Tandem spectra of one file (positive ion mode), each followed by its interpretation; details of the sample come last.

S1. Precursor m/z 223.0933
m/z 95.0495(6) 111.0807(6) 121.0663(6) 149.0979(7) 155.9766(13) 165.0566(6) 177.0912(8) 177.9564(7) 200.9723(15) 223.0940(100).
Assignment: Composition C10H16NaO4+; not identified further. A better scan would help confirm this. RT = 87 s

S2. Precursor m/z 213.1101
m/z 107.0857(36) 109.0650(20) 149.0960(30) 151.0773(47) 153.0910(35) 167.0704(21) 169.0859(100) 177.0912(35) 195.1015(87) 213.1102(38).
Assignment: Ion formula probably C9H18NaO4+. The call may need more than this one scan. RT = 83 s

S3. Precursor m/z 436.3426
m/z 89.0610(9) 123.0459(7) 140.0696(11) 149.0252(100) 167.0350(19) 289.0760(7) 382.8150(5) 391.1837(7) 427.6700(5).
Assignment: Ion formula probably C26H46NO4+. A better scan would help confirm this. RT = 71 s

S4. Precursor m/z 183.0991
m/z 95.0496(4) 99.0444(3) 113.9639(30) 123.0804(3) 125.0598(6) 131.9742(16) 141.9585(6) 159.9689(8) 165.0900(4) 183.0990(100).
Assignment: Ion formula probably C6H11N6O+. A better scan would help confirm this. RT = 61 s

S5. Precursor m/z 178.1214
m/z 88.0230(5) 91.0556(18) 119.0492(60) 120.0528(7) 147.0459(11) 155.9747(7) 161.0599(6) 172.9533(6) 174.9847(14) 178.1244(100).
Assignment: Losses from the precursor: C3H9N to 119.0492. No confident formula. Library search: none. RT = 77 s

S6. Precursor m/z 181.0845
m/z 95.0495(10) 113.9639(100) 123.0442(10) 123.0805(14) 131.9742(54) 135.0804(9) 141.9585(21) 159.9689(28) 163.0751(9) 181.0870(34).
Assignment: Likely inorganic or metal-containing ion. A better scan would help confirm this. Estimated probability 0.76. RT = 75 s

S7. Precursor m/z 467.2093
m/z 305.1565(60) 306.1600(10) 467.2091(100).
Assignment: Likely formula C18H36O12 ([M+Na]+, ion C18H36NaO12+). A better scan would help confirm this. Estimated probability 0.72. RT = 75 s.
Candidates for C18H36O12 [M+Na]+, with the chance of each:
OCCOCCOCCOCCOCCOCCOC1OC(CO)C(O)C(O)C1O (in silico) 0.11
other 0.89
Peak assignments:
467.2091 C18H36NaO12+ precursor
305.1565 C12H26NaO7+

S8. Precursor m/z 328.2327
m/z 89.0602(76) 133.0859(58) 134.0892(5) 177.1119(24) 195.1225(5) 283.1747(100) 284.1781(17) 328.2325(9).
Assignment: Tentatively CCOCCOCCOCCOCCOCCOCCO (C14H30O7, [M+NH4]+). Class: Organooxygen compounds. Estimated probability 0.62. RT = 81 s.
Candidates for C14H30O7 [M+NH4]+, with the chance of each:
CCOCCOCCOCCOCCOCCOCCO 0.62
other 0.38
Peak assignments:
328.2325 C14H34NO7+ precursor
283.1747 C12H27O7+ (C2H7N lost)
195.1225 C8H19O5+
89.0602 C4H9O2+

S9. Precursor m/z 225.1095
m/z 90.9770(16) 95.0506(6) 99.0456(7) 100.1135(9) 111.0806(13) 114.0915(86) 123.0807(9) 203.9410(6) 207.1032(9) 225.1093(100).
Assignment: Ion formula probably C10H18NaO4+. A better scan would help confirm this. RT = 69 s

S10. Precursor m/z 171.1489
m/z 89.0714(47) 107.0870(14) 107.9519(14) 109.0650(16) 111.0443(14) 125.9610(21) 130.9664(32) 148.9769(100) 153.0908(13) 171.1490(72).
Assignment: Ion formula probably C9H19N2O+. Much of the strong signal is not assigned to this ion. RT = 68 s

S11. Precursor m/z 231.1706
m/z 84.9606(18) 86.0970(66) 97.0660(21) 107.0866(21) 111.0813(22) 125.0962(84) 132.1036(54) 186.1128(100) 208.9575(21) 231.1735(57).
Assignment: Likely formula C11H22N2O3 ([M+H]+, ion C11H23N2O3+). A better scan would help confirm this. Estimated probability 0.82. RT = 72 s.
Candidates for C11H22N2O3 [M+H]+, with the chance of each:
2-(5-aminopentanoylamino)-4-methylpentanoic acid, CC(C)CC(NC(=O)CCCCN)C(=O)O 0.16
Valylleucine, CC(C)CC(NC(=O)C(N)C(C)C)C(=O)O 0.08
other 0.76
Peak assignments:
186.1128 C9H16NO3+ (C2H7N lost)
125.0962 C8H13O+
111.0813 C7H11O+
86.0970 C5H12N+

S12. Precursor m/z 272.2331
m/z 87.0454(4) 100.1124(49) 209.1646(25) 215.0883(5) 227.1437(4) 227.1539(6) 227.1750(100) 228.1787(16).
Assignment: Losses from the precursor: C2H7N to 227.1750. Low-mass fragments fit 100.1124 C6H14N+. Candidate ion formulas, none certain: C14H30N3O2+ 0.26. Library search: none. RT = 74 s

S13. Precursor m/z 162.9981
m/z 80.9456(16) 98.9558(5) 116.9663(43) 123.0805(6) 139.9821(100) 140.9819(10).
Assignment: Likely inorganic or metal-containing ion. Estimated probability 0.80. RT = 81 s

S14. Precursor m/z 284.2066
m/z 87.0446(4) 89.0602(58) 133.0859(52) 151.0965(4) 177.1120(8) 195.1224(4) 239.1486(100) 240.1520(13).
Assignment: Tentatively 3,6,9,12,15-Pentaoxaheptadecan-1-ol, CCOCCOCCOCCOCCOCCO (C12H26O6, [M+NH4]+). Class: Organooxygen compounds. Estimated probability 0.55. RT = 76 s.
Candidates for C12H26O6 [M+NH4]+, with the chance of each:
3,6,9,12,15-Pentaoxaheptadecan-1-ol, CCOCCOCCOCCOCCOCCO 0.55
other 0.45
Peak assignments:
239.1486 C10H23O6+ (C2H7N lost)
195.1224 C8H19O5+ (C4H11NO lost)
151.0965 C6H15O4+
89.0602 C4H9O2+
87.0446 C4H7O2+

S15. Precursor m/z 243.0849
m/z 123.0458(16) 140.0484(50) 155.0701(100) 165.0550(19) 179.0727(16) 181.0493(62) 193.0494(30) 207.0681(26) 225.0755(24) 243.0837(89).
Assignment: Losses from the precursor: H2O to 225.0755. No confident formula. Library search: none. RT = 69 s

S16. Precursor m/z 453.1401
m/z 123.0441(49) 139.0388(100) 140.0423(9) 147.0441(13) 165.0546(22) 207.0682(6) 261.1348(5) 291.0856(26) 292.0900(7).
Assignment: Tentatively Catechin 7-O-glucopyranoside, OCC1OC(Oc2cc(O)c3c(c2)OC(c2ccc(O)c(O)c2)C(O)C3)C(O)C(O)C1O or a related isomer (C21H24O11, [M+H]+). Class: Flavonoids. Estimated probability 0.50. RT = 59 s.
Candidates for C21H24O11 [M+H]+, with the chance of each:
Catechin 7-O-glucopyranoside, OCC1OC(Oc2cc(O)c3c(c2)OC(c2ccc(O)c(O)c2)C(O)C3)C(O)C(O)C1O 0.50
Catechin-5-O-glucoside, OCC1OC(Oc2cc(O)cc3c2CC(O)C(c2ccc(O)c(O)c2)O3)C(O)C(O)C1O 0.17
Catechin 4'-O-glucopyranoside, OCC1OC(Oc2ccc(C3Oc4cc(O)cc(O)c4CC3O)cc2O)C(O)C(O)C1O 0.07
Catechin 3'-glucoside, OCC1OC(Oc2cc(C3Oc4cc(O)cc(O)c4CC3O)ccc2O)C(O)C(O)C1O 0.05
other 0.21
Peak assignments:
291.0856 C15H15O6+
165.0546 C9H9O3+
147.0441 C9H7O2+
139.0388 C7H7O3+
123.0441 C7H7O2+

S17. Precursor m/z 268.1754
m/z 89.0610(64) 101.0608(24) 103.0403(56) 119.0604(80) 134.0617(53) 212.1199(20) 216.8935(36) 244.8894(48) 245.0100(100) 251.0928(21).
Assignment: Ion formula probably C11H26NO6+. A better scan would help confirm this. RT = 75 s

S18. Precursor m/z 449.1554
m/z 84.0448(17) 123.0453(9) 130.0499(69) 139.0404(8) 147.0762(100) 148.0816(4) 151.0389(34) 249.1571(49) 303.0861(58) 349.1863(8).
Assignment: Likely formula C21H24N2O9 ([M+H]+, ion C21H25N2O9+). Estimated probability 0.86. RT = 79 s.
Candidates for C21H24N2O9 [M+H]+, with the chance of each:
NC(=O)CCC(NCc1c(O)cc(O)c2c1OC(c1ccc(O)c(O)c1)C(O)C2)C(=O)O (in silico) 0.15
other 0.85
Peak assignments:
303.0861 C16H15O6+
151.0389 C8H7O3+
147.0762 C5H11N2O3+
130.0499 C5H8NO3+
84.0448 C4H6NO+

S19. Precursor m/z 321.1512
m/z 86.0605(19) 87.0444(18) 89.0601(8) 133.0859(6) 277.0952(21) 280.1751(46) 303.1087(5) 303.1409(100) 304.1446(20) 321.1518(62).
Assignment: Losses from the precursor: H2O to 303.1409. Low-mass fragments fit 89.0601 C4H9O2+, 87.0444 C4H7O2+, 86.0605 C4H8NO+. No confident formula. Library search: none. RT = 70 s

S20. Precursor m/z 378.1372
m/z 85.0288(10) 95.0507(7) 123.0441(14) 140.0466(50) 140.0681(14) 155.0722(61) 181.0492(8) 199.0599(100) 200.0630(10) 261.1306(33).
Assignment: Ion formula probably C15H24NO10+. Class: Tannins. A better scan would help confirm this. Estimated probability 0.89. RT = 62 s.
Peak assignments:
199.0599 C9H11O5+
181.0492 C9H9O4+
155.0722 C11H9N+•
140.0466 C7H8O3+•
123.0441 C7H7O2+
85.0288 C4H5O2+

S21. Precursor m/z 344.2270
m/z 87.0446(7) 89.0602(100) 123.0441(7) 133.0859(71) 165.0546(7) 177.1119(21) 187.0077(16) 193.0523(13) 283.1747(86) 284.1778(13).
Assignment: [M+NH4]+ of C14H30O8, probably heptaethylene glycol, OCCOCCOCCOCCOCCOCCOCCO. Class: Organooxygen compounds. Estimated probability 0.77. RT = 92 s.
Candidates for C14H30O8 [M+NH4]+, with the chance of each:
heptaethylene glycol, OCCOCCOCCOCCOCCOCCOCCO 0.77
other 0.23
Peak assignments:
283.1747 C12H27O7+ from *OCCOCCOCCOCCOCCOCCO
165.0546 C9H9O3+
123.0441 C7H7O2+
89.0602 C4H9O2+ from *CCOCCO
87.0446 C4H7O2+

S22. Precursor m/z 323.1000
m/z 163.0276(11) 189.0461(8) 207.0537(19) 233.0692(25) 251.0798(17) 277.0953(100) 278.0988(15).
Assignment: Likely metal adduct ion. Estimated probability 0.51. RT = 58 s

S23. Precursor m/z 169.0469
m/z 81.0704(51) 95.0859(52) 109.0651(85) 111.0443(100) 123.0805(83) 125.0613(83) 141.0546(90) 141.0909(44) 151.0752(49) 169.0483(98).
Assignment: Ion formula probably C6H10NaO4+. A better scan would help confirm this. Much of the strong signal is not assigned to this ion. RT = 58 s

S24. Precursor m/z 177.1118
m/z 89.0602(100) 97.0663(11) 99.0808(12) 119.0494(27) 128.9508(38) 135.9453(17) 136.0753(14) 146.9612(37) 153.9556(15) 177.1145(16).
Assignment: Ion formula probably C8H17O4+. Much of the strong signal is not assigned to this ion. RT = 62 s

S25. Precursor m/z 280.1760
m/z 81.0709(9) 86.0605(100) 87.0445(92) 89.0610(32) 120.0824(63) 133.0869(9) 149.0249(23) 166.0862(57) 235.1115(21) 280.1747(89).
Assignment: Ion formula probably C12H26NO6+. Another ion of the same compound would help confirm this. Estimated probability 0.80. RT = 72 s.
Peak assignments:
280.1747 C12H26NO6+ precursor
166.0862 C9H12NO2+
87.0445 C4H7O2+
86.0605 C4H8NO+
81.0709 C6H9+

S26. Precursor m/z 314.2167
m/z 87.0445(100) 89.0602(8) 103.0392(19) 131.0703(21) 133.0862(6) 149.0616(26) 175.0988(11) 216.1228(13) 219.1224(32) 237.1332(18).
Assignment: Ion formula probably C13H32NO7+. Another ion of the same compound would help confirm this. Estimated probability 0.77. RT = 79 s.
Peak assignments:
237.1332 C10H21O6+ (C3H11NO lost)
219.1224 C10H19O5+ (C3H13NO2 lost)
216.1228 C10H18NO4+ (C3H14O3 lost)
131.0703 C6H11O3+
103.0392 C4H7O3+
89.0602 C4H9O2+
87.0445 C4H7O2+

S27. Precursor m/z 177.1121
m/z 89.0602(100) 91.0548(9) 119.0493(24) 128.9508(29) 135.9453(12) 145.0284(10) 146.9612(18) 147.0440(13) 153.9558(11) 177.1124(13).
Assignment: Ion formula probably C8H17O4+. Much of the strong signal is not assigned to this ion. RT = 88 s

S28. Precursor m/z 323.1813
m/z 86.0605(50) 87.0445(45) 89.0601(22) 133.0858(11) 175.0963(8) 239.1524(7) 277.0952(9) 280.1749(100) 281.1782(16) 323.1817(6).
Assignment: Losses from the precursor: HNCO to 280.1749. Low-mass fragments fit 89.0601 C4H9O2+, 87.0445 C4H7O2+, 86.0605 C4H8NO+. Candidate ion formulas, none certain: C13H27N2O7+ 0.42. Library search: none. RT = 76 s

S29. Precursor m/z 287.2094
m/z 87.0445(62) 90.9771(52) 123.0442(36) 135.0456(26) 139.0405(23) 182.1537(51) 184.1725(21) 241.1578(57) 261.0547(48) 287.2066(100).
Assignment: Low-mass fragments fit 87.0445 C4H7O2+. No confident formula. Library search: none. RT = 68 s

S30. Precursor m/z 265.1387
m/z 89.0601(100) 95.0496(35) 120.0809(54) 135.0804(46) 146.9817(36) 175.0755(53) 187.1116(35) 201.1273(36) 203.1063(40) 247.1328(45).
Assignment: Low-mass fragments fit 120.0809 C8H10N+, 95.0496 C6H7O+, 89.0601 C4H9O2+. No confident formula. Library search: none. RT = 91 s

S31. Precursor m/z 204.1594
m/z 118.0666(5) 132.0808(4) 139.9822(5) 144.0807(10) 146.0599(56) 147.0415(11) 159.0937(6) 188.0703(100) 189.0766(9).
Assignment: Ion formula probably C10H22NO3+. A better scan would help confirm this. Much of the strong signal is not assigned to this ion. RT = 73 s

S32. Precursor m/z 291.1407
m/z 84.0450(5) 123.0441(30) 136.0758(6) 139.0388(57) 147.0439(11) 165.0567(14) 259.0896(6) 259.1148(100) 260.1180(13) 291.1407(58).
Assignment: Losses from the precursor: CH4O to 259.1148. Low-mass fragments fit 84.0450 C4H6NO+. No confident formula. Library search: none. RT = 74 s

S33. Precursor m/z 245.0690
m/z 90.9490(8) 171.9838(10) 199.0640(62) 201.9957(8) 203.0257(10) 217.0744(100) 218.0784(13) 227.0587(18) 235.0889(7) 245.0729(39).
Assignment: Likely metal adduct ion. A better scan would help confirm this. Estimated probability 0.83. RT = 57 s

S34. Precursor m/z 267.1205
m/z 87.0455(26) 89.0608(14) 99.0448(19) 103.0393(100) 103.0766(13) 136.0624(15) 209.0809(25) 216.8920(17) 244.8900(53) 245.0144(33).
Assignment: Low-mass fragments fit 103.0393 C4H7O3+, 99.0448 C5H7O2+. No confident formula. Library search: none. RT = 71 s

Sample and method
Listed for the study as a whole: Homo sapiens, environmental samples
Acquired on: Orbitrap (Q-Exactive)
Study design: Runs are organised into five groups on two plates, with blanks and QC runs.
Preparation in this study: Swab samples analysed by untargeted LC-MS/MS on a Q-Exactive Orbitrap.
Sample: material: swab
